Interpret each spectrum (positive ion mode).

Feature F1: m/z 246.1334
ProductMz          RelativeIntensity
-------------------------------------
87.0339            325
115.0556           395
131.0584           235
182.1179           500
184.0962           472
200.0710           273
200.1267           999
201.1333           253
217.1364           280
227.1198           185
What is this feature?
Likely formula C11H19NO5 ([M+H]+, ion C11H20NO5+). RT 0.4 min.

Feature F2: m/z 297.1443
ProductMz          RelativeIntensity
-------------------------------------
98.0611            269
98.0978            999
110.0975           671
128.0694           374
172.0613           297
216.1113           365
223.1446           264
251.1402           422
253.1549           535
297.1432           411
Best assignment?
Tentative composition C14H21N2O5+. RT 0.4 min.

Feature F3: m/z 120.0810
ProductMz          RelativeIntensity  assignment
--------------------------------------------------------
77.0395            74                 C6H5+
91.0547            266                C7H7+
92.0569            54
102.0474           109
103.0551           999                C8H7+
104.0572           138
118.0666           115
120.0814           109                C8H10N+ (precursor)
What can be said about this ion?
Composition C8H10N+; not identified further. This scan alone may not settle the call. Estimated probability 0.93. RT 0.4 min.

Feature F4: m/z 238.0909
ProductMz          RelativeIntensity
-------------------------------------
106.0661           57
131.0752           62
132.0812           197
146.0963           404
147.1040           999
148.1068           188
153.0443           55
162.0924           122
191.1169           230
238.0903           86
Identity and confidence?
Low-mass fragments fit 146.0963 C10H12N+, 132.0812 C9H10N+. RT 0.6 min.

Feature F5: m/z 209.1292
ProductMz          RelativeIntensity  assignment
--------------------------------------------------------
137.0445           71
146.0602           82                 C9H8NO+
149.1075           999                C9H13N2+
150.1110           161
163.1212           154
191.1180           133                C11H15N2O+
209.1290           192                C11H17N2O2+ (precursor)
What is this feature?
Tentative composition C11H17N2O2+. This scan alone may not settle the call. Estimated probability 0.87. RT 0.6 min.

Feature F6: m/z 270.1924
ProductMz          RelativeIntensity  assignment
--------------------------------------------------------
85.0402            152                C3H5N2O+
110.0598           222                C6H8NO+
138.1305           171
139.1276           125
141.1034           146
166.1212           395                C8H14N4+•
183.1494           972                C10H19N2O+
184.1514           122
207.0592           156
211.1421           999                C9H17N5O+•
What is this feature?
Likely formula C12H23N5O2 ([M+H]+, ion C12H24N5O2+). Estimated probability 0.76. RT 0.7 min.
Chance of each structure for C12H23N5O2 [M+H]+: cyclo(L-Leu-Arg), CC(C)CC1NC(=O)C(CCCNC(=N)N)NC1=O, p=0.44; CCC(C)C1NC(=O)C(CCCNC(=N)N)NC1=O (in silico), p=0.03; none of these, p=0.53

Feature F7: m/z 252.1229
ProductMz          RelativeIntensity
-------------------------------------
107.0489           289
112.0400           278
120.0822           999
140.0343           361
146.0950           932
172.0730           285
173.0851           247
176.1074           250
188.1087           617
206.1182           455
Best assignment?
Likely formula C13H17NO4 ([M+H]+, ion C13H18NO4+). RT 0.7 min.

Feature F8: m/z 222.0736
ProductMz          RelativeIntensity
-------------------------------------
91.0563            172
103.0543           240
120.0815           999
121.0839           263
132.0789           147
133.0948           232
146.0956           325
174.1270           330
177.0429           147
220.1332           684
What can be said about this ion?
Composition C9H13NNaO4+; not identified further. This ion alone may not settle the call. Much of the strong signal is not assigned to this ion. RT 0.8 min.

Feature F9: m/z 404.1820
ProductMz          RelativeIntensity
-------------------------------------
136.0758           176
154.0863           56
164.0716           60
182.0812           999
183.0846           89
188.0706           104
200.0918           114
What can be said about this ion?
Low-mass fragments fit 154.0863 C8H12NO2+, 136.0758 C8H10NO+. Possible markers: 136.0758 (tyrosine immonium). Tentative formulas, best first: C20H26N3O6+ 0.18. RT 0.9 min.

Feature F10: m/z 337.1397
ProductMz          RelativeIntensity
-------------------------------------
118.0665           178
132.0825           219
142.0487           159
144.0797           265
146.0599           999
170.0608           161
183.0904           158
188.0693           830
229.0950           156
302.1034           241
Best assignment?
Composition C16H21N2O6+; not identified further. This scan alone may not settle the call. RT 0.9 min.

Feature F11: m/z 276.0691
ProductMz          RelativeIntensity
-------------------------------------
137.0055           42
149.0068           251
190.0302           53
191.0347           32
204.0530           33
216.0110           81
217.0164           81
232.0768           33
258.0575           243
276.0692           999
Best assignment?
No confident match or formula. RT 1.0 min.

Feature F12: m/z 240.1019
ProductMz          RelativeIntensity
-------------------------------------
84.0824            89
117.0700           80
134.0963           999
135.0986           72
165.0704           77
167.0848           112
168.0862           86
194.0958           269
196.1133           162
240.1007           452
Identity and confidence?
Tentative composition C15H14NO2+. RT 1.2 min.

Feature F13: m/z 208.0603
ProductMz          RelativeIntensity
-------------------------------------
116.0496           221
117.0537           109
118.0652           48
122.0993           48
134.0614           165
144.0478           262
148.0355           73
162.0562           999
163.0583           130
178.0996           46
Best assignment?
Composition C10H10NO4+; not identified further. This ion alone may not settle the call. RT 1.3 min.

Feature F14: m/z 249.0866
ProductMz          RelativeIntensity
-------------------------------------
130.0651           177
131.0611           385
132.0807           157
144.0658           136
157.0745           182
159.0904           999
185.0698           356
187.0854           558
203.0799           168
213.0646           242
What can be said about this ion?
Tentative composition C12H13N2O4+. This ion alone may not settle the call. RT 1.5 min.

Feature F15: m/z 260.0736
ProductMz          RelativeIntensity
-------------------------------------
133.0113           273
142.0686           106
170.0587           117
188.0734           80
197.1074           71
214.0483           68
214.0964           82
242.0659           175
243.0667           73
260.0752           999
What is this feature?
Tentative composition C14H14NO2S+. RT 1.6 min.

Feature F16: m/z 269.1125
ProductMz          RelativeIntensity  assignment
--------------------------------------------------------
115.0570           49
132.0821           51
134.0966           999                C9H12N+
135.1000           111
143.0688           43
160.0766           146                C10H10NO+
162.0943           58
178.0869           567                C10H12NO2+
179.0892           95
205.0968           223                C11H13N2O2+
What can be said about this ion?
Likely formula C12H16N2O5 ([M+H]+, ion C12H17N2O5+). Estimated probability 0.90. RT 1.7 min.
Chance of each structure for C12H16N2O5 [M+H]+: NC(CCCCn1c(C=O)ccc1C(=O)O)C(=O)O (in silico), p=0.19; none of these, p=0.81

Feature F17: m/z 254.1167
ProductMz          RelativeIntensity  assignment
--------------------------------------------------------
165.0726           104
166.0750           163
167.0754           97
180.0805           231                C13H10N+
193.0886           337                C14H11N+•
194.0897           106
208.1116           635                C15H14N+
209.1170           167
210.1304           132
254.1178           999                C16H16NO2+ (precursor)
What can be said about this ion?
Likely formula C16H15NO2 ([M+H]+, ion C16H16NO2+). This scan alone may not settle the call. Estimated probability 0.71. RT 1.7 min.

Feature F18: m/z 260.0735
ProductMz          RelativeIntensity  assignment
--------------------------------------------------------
121.0122           35
133.0107           160                C8H5S+
134.0130           37
151.0204           30                 C8H7OS+
161.0047           27                 C9H5OS+
173.0300           35                 C10H7NS+•
174.0379           61                 C10H8NS+
216.0842           42                 C13H14NS+
242.0630           274                C14H12NOS+
260.0734           999                C14H14NO2S+ (precursor)
Annotation?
Tentatively O=C(O)c1nc(CC2CC2)sc1-c1ccccc1 (C14H13NO2S, [M+H]+). Estimated probability 0.56. RT 1.7 min.
Chance of each structure for C14H13NO2S [M+H]+: O=C(O)c1nc(CC2CC2)sc1-c1ccccc1, p=0.56; O=C(O)c1sc(CC2CC2)nc1-c1ccccc1, p=0.08; CC1CC1c1nc(-c2ccccc2)c(C(=O)O)s1, p=0.07; none of these, p=0.29

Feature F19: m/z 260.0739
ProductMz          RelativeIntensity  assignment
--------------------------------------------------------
133.0106           165                C8H5S+
134.0148           32
147.0258           26                 C9H7S+
173.0309           50
174.0387           75
199.0432           31
216.0851           65                 C13H14NS+
242.0627           258                C14H12NOS+
243.0647           57
260.0741           999                C14H14NO2S+ (precursor)
Best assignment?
Likely formula C14H13NO2S ([M+H]+, ion C14H14NO2S+). This scan alone may not settle the call. Estimated probability 0.71. RT 1.8 min.

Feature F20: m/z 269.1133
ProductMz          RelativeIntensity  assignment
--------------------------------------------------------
117.0676           60
132.0813           77                 C9H10N+
134.0971           999                C9H12N+
135.0986           133
144.0828           58
160.0743           194
161.1066           71                 C10H13N2+
178.0857           797                C10H12NO2+
179.0894           222
205.0983           373
Which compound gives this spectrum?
Composition C12H17N2O5+; not identified further. This scan alone may not settle the call. Estimated probability 0.95. RT 1.8 min.

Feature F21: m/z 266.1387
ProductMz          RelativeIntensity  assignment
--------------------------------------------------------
106.0666           128
107.0503           110
120.0830           105
133.0895           69
134.0967           836                C9H12N+
160.0758           159                C10H10NO+
178.0856           999                C10H12NO2+
202.1254           155
205.0972           300
220.1344           183
Best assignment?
Tentative composition C14H20NO4+. This scan alone may not settle the call. Estimated probability 0.90. RT 1.8 min.

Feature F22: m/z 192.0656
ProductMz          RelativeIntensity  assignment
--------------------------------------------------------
107.0478           103
118.0660           73                 C8H8N+
128.0493           846                C9H6N+
129.0516           47
132.0469           140
135.0447           102                C8H7O2+
144.0445           83                 C9H6NO+
145.0474           46
146.0599           999                C9H8NO+
147.0647           145
Annotation?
Tentatively (2-oxo-2,3-dihydro-1H-indol-3-yl)acetic acid, O=C(O)CC1C(O)=Nc2ccccc21 (C10H9NO3, [M+H]+). This scan alone may not settle the call. Estimated probability 0.59. RT 2.3 min.
Chance of each structure for C10H9NO3 [M+H]+: (2-oxo-2,3-dihydro-1H-indol-3-yl)acetic acid, O=C(O)CC1C(O)=Nc2ccccc21, p=0.59; 3-(2-hydroxyacetyl)-1,3-dihydroindol-2-one, O=C(CO)C1C(=O)Nc2ccccc21, p=0.08; none of these, p=0.33

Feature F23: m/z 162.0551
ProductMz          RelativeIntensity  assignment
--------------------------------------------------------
89.0399            110
90.0425            115
98.0162            65
116.0498           999                C8H6N+
117.0541           130
134.0604           125                C8H8NO+
144.0441           735                C9H6NO+
145.0446           56
146.1040           52
162.0536           520                C9H8NO2+ (precursor)
What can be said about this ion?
Likely formula C9H7NO2 ([M+H]+, ion C9H8NO2+). This scan alone may not settle the call. Estimated probability 0.92. RT 2.5 min.
Chance of each structure for C9H7NO2 [M+H]+: 2,8-Quinolinediol, O=c1ccc2cccc(O)c2[nH]1, p=0.12; quinoline-2,6-diol, Oc1ccc2nc(O)ccc2c1, p=0.04; Quinoline-4,8-diol, Oc1ccnc2c(O)cccc12, p=0.04; none of these, p=0.80

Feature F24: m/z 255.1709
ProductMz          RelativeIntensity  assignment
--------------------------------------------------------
84.0852            78
94.0299            70
123.0685           125                C7H9NO+•
124.0770           449
136.0755           110                C8H10NO+
164.1425           94                 C11H18N+
192.1405           443
216.1531           77
236.0723           72
238.1431           999                C13H20NO3+
Identity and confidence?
Tentative composition C13H23N2O3+. This scan alone may not settle the call. Estimated probability 0.83. RT 2.6 min.

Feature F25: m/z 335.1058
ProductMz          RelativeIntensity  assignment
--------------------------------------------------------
91.0546            135                C7H7+
128.0524           179                C6H10NS+
159.0938           142
160.0421           134                C6H10NO2S+
176.0711           113                C10H10NO2+
190.0550           136                C10H10N2S+•
191.1184           106                C11H15N2O+
289.1003           625                C15H17N2O2S+
290.1009           128
335.1044           999                C16H19N2O4S+ (precursor)
What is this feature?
[M+H]+ of C16H18N2O4S; a weak lead is Penicillin G, CC1(C)SC2C(NC(=O)Cc3ccccc3)C(=O)N2C1C(=O)O or something close to it. Estimated probability 0.58. RT 2.7 min.
Chance of each structure for C16H18N2O4S [M+H]+: Penicillin G, CC1(C)SC2C(NC(=O)Cc3ccccc3)C(=O)N2C1C(=O)O, p=0.58; benzylpenillic acid, CC1(C)SC2C(C(=O)O)N=C(Cc3ccccc3)N2C1C(=O)O, p=0.19; CC(C)(S)C(N=Cc1nc(Cc2ccccc2)oc1O)C(=O)O, p=0.05; none of these, p=0.18

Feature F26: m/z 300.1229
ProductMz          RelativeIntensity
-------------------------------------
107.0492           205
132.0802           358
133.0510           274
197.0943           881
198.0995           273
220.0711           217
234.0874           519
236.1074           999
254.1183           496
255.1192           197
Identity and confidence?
Composition C17H18NO4+; not identified further. This scan alone may not settle the call. RT 2.8 min.

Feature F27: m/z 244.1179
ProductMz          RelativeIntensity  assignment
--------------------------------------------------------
96.0470            241
110.0619           166
134.0965           758                C9H12N+
135.0942           201
138.0913           999                C8H12NO+
152.1055           170
170.1190           139
180.1012           613                C10H14NO2+
181.1055           164
198.1100           157
Best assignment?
Composition C11H18NO5+; not identified further. This scan alone may not settle the call. Estimated probability 0.93. RT 2.8 min.

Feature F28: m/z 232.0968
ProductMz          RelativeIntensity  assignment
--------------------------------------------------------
110.0610           509                C6H8NO+
121.0286           999                C7H5O2+
122.0357           113                C7H6O2+•
138.0540           667
139.0575           140
152.0620           118                C12H8+•
153.0707           104                C12H9+
170.0652           153
187.0779           265
215.0715           195
Annotation?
Tentative composition C13H14NO3+. This ion alone may not settle the call. Estimated probability 0.50. RT 3.0 min.

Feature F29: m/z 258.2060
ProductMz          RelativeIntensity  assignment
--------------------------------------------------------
169.0780           137
170.0755           79
186.0953           79
222.1845           503                C14H24NO+
228.1262           79
229.1015           166
240.1965           999                C14H26NO2+
241.1957           94
256.1227           90
258.2058           286                C14H28NO3+ (precursor)
What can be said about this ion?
Likely formula C14H27NO3 ([M+H]+, ion C14H28NO3+). Estimated probability 0.76. RT 3.0 min.

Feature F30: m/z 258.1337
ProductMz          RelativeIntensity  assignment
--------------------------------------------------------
96.0806            119                C6H10N+
136.0770           121
137.0820           104
148.1149           127
151.0949           117
152.1077           999                C9H14NO+
153.1104           105
158.1176           101                C8H16NO2+
194.1162           292
211.1250           101
What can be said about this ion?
Tentative composition C12H20NO5+. Estimated probability 0.53. RT 3.1 min.

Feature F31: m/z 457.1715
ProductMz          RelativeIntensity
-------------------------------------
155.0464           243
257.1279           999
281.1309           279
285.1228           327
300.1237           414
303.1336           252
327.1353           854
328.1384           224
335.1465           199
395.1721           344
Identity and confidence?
Unassigned. RT 3.2 min.

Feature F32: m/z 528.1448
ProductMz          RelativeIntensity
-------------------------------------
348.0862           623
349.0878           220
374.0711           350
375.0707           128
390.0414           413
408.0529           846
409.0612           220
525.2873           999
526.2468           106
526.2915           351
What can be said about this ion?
Unassigned. RT 3.2 min.

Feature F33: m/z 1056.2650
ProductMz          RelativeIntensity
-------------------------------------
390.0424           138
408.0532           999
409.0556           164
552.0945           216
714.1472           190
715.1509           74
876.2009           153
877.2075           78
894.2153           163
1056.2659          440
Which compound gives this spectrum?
Neutral losses: C6H10O5 to 894.2153, C6H12O6 to 876.2009. RT 3.2 min.

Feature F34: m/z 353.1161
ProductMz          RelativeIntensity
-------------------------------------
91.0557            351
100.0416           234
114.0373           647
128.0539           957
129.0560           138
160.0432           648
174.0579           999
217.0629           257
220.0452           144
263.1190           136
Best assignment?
Likely formula C16H20N2O5S ([M+H]+, ion C16H21N2O5S+). RT 3.3 min.

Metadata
Organism: Mus musculus
Acquired on: impact
Extract: methanol-water (1:1)
Method: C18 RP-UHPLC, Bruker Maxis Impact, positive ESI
Health: healthy
Material: caecum tissue
Study: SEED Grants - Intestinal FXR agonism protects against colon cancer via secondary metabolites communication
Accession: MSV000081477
